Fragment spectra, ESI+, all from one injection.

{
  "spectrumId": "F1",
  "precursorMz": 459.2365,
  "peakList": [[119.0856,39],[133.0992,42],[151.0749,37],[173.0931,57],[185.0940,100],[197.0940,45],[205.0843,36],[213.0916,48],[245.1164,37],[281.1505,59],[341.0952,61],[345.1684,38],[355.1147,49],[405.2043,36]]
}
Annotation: Ion formula probably C26H35O7+. Elutes at 6.3 min.

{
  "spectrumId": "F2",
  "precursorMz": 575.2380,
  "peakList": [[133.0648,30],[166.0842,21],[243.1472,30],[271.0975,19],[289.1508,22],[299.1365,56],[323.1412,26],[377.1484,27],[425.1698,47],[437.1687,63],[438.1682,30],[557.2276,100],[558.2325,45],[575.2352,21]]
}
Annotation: Precursor loses H2O to 557.2276. Formula candidates: C24H39N4O10S+ (score 0.13, explains 92%). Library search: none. Elutes at 6.7 min.

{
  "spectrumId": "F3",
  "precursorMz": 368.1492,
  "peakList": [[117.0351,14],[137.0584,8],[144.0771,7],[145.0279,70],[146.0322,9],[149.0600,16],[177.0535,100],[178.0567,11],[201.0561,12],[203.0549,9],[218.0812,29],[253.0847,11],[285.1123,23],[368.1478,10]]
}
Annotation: Ion C21H22NO5+, likely [M+H]+ of C21H21NO5; structure open. (p = 0.79). Elutes at 6.4 min.
Annotated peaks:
- 368.1478: C21H22NO5+ precursor
- 285.1123: C20H15NO+•
- 253.0847: C16H13O3+ loss of C5H9NO2
- 177.0535: C10H9O3+ loss of C11H13NO2
- 149.0600: C9H9O2+
- 145.0279: C9H5O2+
- 137.0584: C8H9O2+
Candidates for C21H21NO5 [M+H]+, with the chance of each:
- COc1cc(C=CC(=O)OCC(=O)N2CCc3ccccc3C2)ccc1O, p=0.07
- COc1cc(C=CC(=O)OCC(=O)N2c3ccccc3CC2C)ccc1O, p=0.04
- COc1cc(C=CC(=O)OCC(=O)Nc2ccc3c(c2)CCC3)ccc1O, p=0.03
- none of these, p=0.86

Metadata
Organisms in the study include: Homo sapiens, Rattus norvegicus
MS platform: maXis
Preparation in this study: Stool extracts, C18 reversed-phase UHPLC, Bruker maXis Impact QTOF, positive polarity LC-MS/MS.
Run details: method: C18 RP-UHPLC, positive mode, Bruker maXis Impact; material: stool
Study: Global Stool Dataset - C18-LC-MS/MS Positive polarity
